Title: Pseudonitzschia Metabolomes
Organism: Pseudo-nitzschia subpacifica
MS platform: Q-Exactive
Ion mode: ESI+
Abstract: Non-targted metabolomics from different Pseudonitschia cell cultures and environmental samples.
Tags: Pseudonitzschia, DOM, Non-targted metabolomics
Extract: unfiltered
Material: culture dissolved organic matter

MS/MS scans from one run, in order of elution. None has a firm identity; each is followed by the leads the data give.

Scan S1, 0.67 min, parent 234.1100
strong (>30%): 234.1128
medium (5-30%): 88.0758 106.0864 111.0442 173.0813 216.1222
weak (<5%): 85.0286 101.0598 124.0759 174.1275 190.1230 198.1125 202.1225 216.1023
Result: Small ions: 173.0813 C8H13O4+, 124.0759 C7H10NO+, 111.0442 C6H7O2+, 106.0864 C4H12NO2+, 101.0598 C5H9O2+, 88.0758 C4H10NO+, 85.0286 C4H5O2+.

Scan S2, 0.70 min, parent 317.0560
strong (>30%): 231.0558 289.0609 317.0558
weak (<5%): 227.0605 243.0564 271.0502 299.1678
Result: Precursor loses CO to 289.0609, C3H2O3 to 231.0558.

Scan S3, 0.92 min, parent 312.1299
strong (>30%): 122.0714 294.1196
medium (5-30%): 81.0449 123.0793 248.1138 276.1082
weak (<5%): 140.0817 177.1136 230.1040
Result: Precursor loses H2O to 294.1196, CH2O2 + H2O to 248.1138. Candidate ion formulas, none certain: C12H18N5O5+, score 0.88. The first would be C12H17N5O5 as [M+H]+. Under C12H18N5O5+: fragments: 294.1196 C12H16N5O4+, 248.1138 C11H14N5O2+, 122.0714 C6H8N3+, 81.0449 C4H5N2+.

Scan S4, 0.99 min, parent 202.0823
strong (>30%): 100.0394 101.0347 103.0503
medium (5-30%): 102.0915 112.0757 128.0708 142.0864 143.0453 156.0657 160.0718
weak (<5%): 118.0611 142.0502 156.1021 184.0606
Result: C7H12N3O4+; most likely C7H11N3O4 as [M+H]+. No structure assigned. Class: Carboxylic acids and derivatives.
Assigned peaks: 100.0394 C4H6NO2+ | 101.0347 C3H5N2O2+ | 102.0915 C5H12NO+ | 103.0503 C3H7N2O2+ | 112.0757 C6H10NO+ | 118.0611 C3H8N3O2+ | 128.0708 C6H10NO2+ | 143.0453 C5H7N2O3+ | 160.0718 C5H10N3O3+

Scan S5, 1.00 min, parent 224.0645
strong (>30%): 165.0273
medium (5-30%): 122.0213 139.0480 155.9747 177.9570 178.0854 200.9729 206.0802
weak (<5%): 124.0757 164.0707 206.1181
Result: C7H11N3NaO4+; most likely C7H11N3O4 as [M+Na]+. No structure assigned. This ion alone may not settle the call.
Assigned peaks: 122.0213 C4H5NNaO2+ | 139.0480 C4H8N2NaO2+ | 165.0273 C5H6N2NaO3+

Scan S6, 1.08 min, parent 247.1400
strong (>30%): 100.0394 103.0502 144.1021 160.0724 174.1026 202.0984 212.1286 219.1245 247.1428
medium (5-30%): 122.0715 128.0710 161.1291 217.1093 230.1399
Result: Small ions: 161.1291 C7H17N2O2+, 144.1021 C7H14NO2+, 128.0710 C6H10NO2+, 103.0502 C3H7N2O2+, 100.0394 C4H6NO2+.

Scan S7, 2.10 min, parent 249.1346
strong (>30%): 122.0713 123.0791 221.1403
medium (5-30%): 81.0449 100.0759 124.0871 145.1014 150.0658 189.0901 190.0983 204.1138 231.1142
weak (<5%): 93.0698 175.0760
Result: Precursor loses CO to 221.1403, CH3NO to 204.1138. Candidate ion formulas, none certain: C12H17N4O2+, score 0.81. Under C12H17N4O2+: fragments: 204.1138 C11H14N3O+, 190.0983 C10H12N3O+, 150.0658 C7H8N3O+, 124.0871 C6H10N3+, 122.0713 C6H8N3+, 100.0759 C5H10NO+, 93.0698 C7H9+, 81.0449 C4H5N2+.

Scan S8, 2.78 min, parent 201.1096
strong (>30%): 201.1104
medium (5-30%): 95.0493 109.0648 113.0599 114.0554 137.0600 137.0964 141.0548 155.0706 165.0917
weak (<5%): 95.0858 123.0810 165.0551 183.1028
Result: The ion is C8H18NaO4+. This ion alone may not settle the call.

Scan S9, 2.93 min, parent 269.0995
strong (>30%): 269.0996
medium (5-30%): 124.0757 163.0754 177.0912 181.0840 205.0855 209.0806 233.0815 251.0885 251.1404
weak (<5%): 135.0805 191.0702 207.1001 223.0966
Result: C11H18NaO6+; most likely C11H18O6 as [M+Na]+. No structure assigned.
Assigned peaks: 135.0805 C9H11O+ | 163.0754 C10H11O2+ | 177.0912 C11H13O2+ | 181.0840 C8H14NaO3+ | 191.0702 C11H11O3+ | 207.1001 C10H16NaO3+ | 209.0806 C11H13O4+ | 251.0885 C11H16NaO5+ | 269.0996 precursor

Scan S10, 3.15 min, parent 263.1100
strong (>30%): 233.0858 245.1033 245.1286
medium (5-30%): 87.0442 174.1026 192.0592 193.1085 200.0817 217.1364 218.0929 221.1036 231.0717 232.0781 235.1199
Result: Small ions: 87.0442 C4H7O2+.

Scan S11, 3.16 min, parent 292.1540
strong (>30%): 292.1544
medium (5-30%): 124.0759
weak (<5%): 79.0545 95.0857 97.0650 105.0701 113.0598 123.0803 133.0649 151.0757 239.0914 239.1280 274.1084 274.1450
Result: Best ion formula, uncertain: C16H22NO4+.
Assigned peaks: 79.0545 C6H7+ | 95.0857 C7H11+ | 97.0650 C6H9O+ | 105.0701 C8H9+ | 113.0598 C6H9O2+ | 123.0803 C8H11O+ | 124.0759 C7H10NO+ | 133.0649 C9H9O+ | 151.0757 C9H11O2+ | 239.1280 C13H19O4+ | 292.1544 precursor

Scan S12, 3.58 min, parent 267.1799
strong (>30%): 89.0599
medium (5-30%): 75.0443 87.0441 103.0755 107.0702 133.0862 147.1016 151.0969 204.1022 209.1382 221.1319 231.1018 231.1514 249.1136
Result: C12H27O6+; most likely C12H26O6 as [M+H]+. No structure assigned. Class: Organooxygen compounds.
Assigned peaks: 75.0443 C3H7O2+ | 87.0441 C4H7O2+ | 89.0599 C4H9O2+ | 103.0755 C5H11O2+ | 107.0702 C4H11O3+ | 133.0862 C6H13O3+ | 147.1016 C7H15O3+ | 151.0969 C6H15O4+ | 209.1382 C9H21O5+
Candidates for C12H26O6 [M+H]+, with the chance of each: CC(CO)OCC(C)OCCOCCOCCO (in silico): 0.08 | CC(CO)OC(C)COCCOCCOCCO (in silico): 0.04 | CC(O)COC(C)COCCOCCOCCO (in silico): 0.03 | other: 0.85

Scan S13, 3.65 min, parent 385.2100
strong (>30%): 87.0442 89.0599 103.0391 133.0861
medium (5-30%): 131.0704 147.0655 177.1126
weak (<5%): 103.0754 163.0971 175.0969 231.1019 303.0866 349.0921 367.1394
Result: Small ions: 147.0655 C6H11O4+, 133.0861 C6H13O3+, 131.0704 C6H11O3+, 103.0391 C4H7O3+, 89.0599 C4H9O2+, 87.0442 C4H7O2+. Often a marker: 133.0861 (polyethylene glycol unit), 89.0599 (polyethylene glycol unit); isomers are possible.

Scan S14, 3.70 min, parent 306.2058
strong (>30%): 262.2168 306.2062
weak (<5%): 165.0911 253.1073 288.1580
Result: Best ion formula, uncertain: C18H28NO3+.
Assigned peaks: 262.2168 C17H28NO+ | 306.2062 precursor

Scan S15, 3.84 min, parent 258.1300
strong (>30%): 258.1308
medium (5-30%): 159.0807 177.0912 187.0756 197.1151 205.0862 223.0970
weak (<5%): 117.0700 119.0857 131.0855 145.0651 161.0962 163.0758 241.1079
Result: Small ions: 131.0855 C10H11+, 119.0857 C9H11+, 117.0700 C9H9+.

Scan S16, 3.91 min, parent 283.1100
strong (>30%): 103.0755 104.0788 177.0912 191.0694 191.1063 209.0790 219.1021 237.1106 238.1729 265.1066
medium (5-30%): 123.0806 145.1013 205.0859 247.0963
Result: Small ions: 145.1013 C11H13+, 123.0806 C8H11O+, 103.0755 C5H11O2+.

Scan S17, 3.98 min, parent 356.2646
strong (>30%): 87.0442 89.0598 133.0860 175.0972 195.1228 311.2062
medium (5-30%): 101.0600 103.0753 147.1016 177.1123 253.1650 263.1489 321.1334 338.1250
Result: C16H38NO7+; most likely C16H34O7 as [M+NH4]+. No structure assigned.
Assigned peaks: 87.0442 C4H7O2+ | 89.0598 C4H9O2+ | 101.0600 C5H9O2+ | 103.0753 C5H11O2+ | 133.0860 C6H13O3+ | 147.1016 C7H15O3+ | 175.0972 C8H15O4+ | 177.1123 C8H17O4+ | 195.1228 C8H19O5+ | 253.1650 C11H25O6+ | 311.2062 C14H31O7+

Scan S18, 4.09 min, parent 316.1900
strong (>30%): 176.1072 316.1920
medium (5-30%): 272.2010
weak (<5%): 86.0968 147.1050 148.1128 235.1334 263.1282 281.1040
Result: Best ion formula, uncertain: C19H26NO3+.
Assigned peaks: 86.0968 C5H12N+ | 148.1128 C10H14N+ | 176.1072 C11H14NO+ | 272.2010 C18H26NO+ | 316.1920 precursor

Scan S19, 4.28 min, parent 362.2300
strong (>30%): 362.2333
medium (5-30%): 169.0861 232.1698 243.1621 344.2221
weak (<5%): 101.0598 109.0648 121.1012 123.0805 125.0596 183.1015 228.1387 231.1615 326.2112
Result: Small ions: 125.0596 C7H9O2+, 123.0805 C8H11O+, 121.1012 C9H13+, 109.0648 C7H9O+, 101.0598 C5H9O2+. Candidate ion formulas, none certain: C19H33NNaO4+, score 0.39.

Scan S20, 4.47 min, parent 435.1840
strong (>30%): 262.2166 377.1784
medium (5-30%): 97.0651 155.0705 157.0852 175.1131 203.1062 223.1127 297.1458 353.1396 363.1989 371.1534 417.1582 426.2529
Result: Small ions: 155.0705 C8H11O3+, 97.0651 C6H9O+.

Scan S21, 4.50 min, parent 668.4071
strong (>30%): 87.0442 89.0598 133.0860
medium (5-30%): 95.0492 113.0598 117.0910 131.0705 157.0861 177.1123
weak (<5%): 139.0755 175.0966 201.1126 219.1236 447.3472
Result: Small ions: 157.0861 C8H13O3+, 133.0860 C6H13O3+, 131.0705 C6H11O3+, 117.0910 C6H13O2+, 113.0598 C6H9O2+, 95.0492 C6H7O+, 89.0598 C4H9O2+, 87.0442 C4H7O2+. Often a marker: 133.0860 (polyethylene glycol unit), 89.0598 (polyethylene glycol unit); isomers are possible.

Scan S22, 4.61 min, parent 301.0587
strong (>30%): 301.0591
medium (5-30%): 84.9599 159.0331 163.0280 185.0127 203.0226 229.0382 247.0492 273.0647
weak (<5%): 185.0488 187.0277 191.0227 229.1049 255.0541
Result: Likely metal adduct ion.

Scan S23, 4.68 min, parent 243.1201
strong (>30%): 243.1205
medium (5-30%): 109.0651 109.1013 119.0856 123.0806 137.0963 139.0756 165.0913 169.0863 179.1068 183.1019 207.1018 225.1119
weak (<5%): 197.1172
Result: C10H20NaO5+; most likely C10H20O5 as [M+Na]+. No structure assigned. This ion alone may not settle the call.
Assigned peaks: 109.0651 C7H9O+ | 109.1013 C8H13+ | 119.0856 C9H11+ | 123.0806 C8H11O+ | 137.0963 C9H13O+ | 139.0756 C8H11O2+ | 165.0913 C10H13O2+ | 169.0863 C9H13O3+ | 183.1019 C10H15O3+ | 243.1205 precursor

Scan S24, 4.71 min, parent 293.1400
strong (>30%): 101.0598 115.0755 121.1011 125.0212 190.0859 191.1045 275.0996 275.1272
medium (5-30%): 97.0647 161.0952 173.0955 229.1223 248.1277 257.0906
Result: Small ions: 121.1011 C9H13+, 115.0755 C6H11O2+, 101.0598 C5H9O2+, 97.0647 C6H9O+.

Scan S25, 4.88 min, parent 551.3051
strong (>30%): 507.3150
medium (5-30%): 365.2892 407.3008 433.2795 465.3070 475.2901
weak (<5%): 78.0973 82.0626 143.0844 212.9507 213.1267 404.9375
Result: C25H44N4NaO8+; most likely C25H44N4O8 as [M+Na]+. No structure assigned. This ion alone may not settle the call.
Assigned peaks: 465.3070 C24H41N4O5+ | 475.2901 C23H40N4NaO5+ | 507.3150 C24H44N4NaO6+

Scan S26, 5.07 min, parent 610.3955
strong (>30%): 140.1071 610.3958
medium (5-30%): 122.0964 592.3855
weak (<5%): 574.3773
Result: Best ion formula, uncertain: C33H56NO9+.
Assigned peaks: 122.0964 C8H12N+ | 140.1071 C8H14NO+ | 592.3855 C33H54NO8+ | 610.3958 precursor

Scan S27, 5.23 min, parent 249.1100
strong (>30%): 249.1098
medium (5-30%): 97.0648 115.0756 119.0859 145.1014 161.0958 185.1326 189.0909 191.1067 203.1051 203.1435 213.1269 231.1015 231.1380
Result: C12H18NaO4+; most likely C12H18O4 as [M+Na]+. No structure assigned. This ion alone may not settle the call.
Assigned peaks: 97.0648 C6H9O+ | 115.0756 C6H11O2+ | 119.0859 C9H11+ | 145.1014 C11H13+ | 161.0958 C11H13O+ | 189.0909 C12H13O2+ | 191.1067 C12H15O2+ | 203.1051 C11H16NaO2+ | 249.1098 precursor

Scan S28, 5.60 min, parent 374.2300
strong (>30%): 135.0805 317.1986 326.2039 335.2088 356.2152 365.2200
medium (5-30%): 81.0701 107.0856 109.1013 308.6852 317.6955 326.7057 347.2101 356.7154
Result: Small ions: 135.0805 C9H11O+, 109.1013 C8H13+, 107.0856 C8H11+, 81.0701 C6H9+.

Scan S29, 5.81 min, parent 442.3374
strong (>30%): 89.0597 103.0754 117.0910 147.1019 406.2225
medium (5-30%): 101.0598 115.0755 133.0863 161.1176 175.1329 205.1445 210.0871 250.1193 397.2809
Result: Best ion formula, uncertain: C21H48NO8+.
Assigned peaks: 89.0597 C4H9O2+ | 101.0598 C5H9O2+ | 103.0754 C5H11O2+ | 115.0755 C6H11O2+ | 117.0910 C6H13O2+ | 133.0863 C6H13O3+ | 147.1019 C7H15O3+ | 161.1176 C8H17O3+ | 175.1329 C9H19O3+ | 205.1445 C10H21O4+ | 397.2809 C19H41O8+
